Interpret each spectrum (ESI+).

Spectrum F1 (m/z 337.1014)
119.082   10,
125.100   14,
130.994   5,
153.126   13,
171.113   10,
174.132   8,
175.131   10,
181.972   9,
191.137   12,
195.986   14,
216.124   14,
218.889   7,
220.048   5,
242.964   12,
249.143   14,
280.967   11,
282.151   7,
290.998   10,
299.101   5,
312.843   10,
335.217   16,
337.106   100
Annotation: Tentative composition C18H18NaO5+. Another ion of the same compound would help confirm this. Much of the strong signal is not assigned to this ion. Eluted at 6.4 min.

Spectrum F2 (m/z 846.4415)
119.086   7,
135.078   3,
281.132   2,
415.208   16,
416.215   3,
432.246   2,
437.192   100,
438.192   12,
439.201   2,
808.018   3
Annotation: Tentative composition C48H64NO12+. Another ion of the same compound would help confirm this. Estimated probability 0.77. Eluted at 6.1 min.
Peak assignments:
- 119.086 = C9H11+

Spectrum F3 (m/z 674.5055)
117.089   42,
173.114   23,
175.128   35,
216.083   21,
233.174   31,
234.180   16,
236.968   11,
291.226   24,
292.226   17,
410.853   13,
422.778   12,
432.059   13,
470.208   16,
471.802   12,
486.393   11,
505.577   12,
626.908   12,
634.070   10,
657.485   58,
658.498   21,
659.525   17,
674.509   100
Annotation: Ion formula C33H72NO12+; adduct and structure open. Another ion of the same compound would help confirm this. Eluted at 6.3 min.

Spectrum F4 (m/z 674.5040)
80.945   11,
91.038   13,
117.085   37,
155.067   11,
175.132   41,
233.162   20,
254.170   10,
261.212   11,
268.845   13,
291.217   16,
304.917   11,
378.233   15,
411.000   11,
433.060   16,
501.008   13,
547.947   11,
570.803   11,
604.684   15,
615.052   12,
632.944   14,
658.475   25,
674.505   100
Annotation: Ion formula C33H72NO12+; adduct and structure open. Another ion of the same compound would help confirm this. Eluted at 6.3 min.

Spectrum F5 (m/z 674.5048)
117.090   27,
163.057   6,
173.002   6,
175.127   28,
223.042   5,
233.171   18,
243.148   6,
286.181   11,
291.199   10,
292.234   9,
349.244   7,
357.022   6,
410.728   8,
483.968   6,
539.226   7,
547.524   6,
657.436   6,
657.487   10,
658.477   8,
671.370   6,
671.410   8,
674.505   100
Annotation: Tentative composition C33H72NO12+. Another ion of the same compound would help confirm this. Eluted at 6.3 min.

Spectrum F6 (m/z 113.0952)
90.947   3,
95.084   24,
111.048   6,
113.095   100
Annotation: C7H13O+; most likely C7H12O as [M+H]+. No structure assigned. Estimated probability 0.74. Eluted at 6.2 min.
Peak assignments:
- 95.084 = C7H11+ (H2O lost)
- 113.095 = C7H13O+ (precursor)
Structure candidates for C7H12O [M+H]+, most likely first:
- 0.17 2-methylcyclohexanone, CC1CCCCC1=O
- 0.08 4-methylcyclohexanone, CC1CCC(=O)CC1
- 0.03 3-methylcyclohexanone, CC1CCCC(=O)C1
- 0.72 not listed

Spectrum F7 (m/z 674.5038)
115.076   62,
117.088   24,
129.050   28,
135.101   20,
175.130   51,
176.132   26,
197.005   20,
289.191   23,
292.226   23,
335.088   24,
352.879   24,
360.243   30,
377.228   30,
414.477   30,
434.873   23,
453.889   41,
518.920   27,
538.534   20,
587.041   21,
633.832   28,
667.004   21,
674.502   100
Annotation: Ion formula C33H72NO12+; adduct and structure open. Another ion of the same compound would help confirm this. Much of the strong signal is not assigned to this ion. Eluted at 6.3 min.

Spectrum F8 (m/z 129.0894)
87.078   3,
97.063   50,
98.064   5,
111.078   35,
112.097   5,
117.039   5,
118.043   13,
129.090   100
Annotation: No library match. Formula: undetermined. Mass differences fit H2O to 111.078, CH4O to 97.063. Eluted at 6.2 min.

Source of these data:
Sample origin: Citrus sinensis
MS platform: maXis 4G
Study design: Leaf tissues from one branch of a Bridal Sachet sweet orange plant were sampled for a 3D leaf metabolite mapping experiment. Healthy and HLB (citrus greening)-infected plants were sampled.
Material: leaf
Extract: ethanol (100%)
Project: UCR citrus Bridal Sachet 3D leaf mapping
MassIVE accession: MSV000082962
